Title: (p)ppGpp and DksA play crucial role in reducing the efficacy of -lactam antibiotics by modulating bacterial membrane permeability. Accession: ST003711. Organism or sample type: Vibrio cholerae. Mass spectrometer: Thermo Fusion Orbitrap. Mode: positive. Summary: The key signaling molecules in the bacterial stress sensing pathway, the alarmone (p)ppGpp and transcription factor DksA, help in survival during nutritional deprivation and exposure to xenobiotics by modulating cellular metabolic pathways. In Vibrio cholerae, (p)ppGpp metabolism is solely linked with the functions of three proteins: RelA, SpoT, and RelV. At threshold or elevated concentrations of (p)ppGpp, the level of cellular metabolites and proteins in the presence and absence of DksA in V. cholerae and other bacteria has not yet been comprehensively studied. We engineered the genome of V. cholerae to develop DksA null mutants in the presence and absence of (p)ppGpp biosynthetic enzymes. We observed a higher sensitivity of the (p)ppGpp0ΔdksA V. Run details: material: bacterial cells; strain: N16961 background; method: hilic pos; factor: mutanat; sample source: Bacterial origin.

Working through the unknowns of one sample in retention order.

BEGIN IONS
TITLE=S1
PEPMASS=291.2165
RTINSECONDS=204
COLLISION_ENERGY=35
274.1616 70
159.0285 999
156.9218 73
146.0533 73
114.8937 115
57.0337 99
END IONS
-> Ion formula probably C15H31O5+. A better scan would help confirm this. The spectrum may be mixed.

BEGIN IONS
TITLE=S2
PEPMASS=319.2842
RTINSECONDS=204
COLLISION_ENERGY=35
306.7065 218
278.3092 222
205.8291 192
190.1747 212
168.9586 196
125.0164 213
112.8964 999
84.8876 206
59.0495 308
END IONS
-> Ion formula probably C18H39O4+. This ion alone may not settle the call. Some main peaks are unassigned, so the spectrum may be mixed.

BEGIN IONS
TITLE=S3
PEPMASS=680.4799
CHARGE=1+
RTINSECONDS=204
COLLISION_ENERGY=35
663.4565 652 C42H64O4P+
607.3931 569 C38H56O4P+
551.3301 317 C34H48O4P+
549.7655 186
495.2675 999 C30H40O4P+
439.2043 397 C26H32O4P+
383.1423 460 C22H24O4P+
328.9980 192
327.0793 339 C18H16O4P+
173.9981 156
114.8936 302
112.8961 464
95.8711 161
77.0615 149
END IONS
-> Ion C42H67NO4P+, likely [M+NH4]+ of C42H63O4P; structure open. Confidence 0.83.
Ranked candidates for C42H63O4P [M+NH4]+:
0.30 Tris(2,4-di-tert-butylphenyl)phosphate, CC(C)(C)c1ccc(OP(=O)(Oc2ccc(C(C)(C)C)cc2C(C)(C)C)Oc2ccc(C(C)(C)C)cc2C(C)(C)C)c(C(C)(C)C)c1
0.70 none of these

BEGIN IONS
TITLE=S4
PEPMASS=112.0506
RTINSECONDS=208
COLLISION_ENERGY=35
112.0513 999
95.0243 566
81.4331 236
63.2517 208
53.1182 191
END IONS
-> Composition C4H6N3O+; not identified further. A better scan would help confirm this.

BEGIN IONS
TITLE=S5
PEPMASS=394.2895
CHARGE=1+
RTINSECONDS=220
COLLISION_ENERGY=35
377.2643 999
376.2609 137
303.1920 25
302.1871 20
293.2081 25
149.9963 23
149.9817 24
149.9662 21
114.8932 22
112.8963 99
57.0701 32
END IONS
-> Ion formula probably C21H37N4O3+. The selected precursor is its M+1 isotope peak.

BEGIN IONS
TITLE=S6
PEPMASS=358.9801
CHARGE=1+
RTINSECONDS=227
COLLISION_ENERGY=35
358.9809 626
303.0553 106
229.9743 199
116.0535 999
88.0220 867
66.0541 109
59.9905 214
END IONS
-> Reads as aluminium adduct ion (AlC15H8O7S+). Confidence 0.62.

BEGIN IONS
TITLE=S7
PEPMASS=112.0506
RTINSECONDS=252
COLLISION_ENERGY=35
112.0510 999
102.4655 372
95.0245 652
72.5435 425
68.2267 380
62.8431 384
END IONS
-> Composition C4H6N3O+; not identified further. A better scan would help confirm this.

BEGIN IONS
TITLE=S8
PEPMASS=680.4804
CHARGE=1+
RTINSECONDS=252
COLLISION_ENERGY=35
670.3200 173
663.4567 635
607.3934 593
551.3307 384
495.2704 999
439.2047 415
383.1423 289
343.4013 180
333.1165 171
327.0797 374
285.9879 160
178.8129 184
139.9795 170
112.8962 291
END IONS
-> Ion C42H67NO4P+, likely [M+NH4]+ of C42H63O4P; structure open.
